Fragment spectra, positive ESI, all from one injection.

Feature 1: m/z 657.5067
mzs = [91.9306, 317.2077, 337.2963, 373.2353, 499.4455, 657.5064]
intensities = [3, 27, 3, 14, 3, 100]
ann = ["", "C18H30NaO3+", "", "C21H34NaO4+", "", "C39H70NaO6+ precursor"]
Ion formula probably C39H70NaO6+. Observed at 7.2 min.

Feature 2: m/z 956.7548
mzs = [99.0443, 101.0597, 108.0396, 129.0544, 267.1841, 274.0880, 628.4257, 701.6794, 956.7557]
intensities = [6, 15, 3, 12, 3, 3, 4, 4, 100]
Low-mass fragments fit 101.0597 C5H9O2+, 99.0443 C5H7O2+. Observed at 7.4 min.

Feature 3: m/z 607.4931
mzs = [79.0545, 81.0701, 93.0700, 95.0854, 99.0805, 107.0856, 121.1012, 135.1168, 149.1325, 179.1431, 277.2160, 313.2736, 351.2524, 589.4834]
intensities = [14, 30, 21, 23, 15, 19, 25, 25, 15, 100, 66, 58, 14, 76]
ann = ["C6H7+", "C6H9+", "C7H9+", "C7H11+", "C6H11O+", "C8H11+", "C9H13+", "C10H15+", "C11H17+", "C12H19O+", "C18H29O2+", "C19H37O3+", "C21H35O4+", "C37H65O5+ (loss of H2O)"]
Ion formula probably C37H67O6+. Observed at 6.7 min.

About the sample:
Source: Zea mays, Bacillus subtilis
Mass spectrometer: Q-Exactive
Preparation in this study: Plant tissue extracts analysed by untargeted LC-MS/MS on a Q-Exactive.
Material: root
Time: time point T2
Study: Corn Time Laps II
Accession: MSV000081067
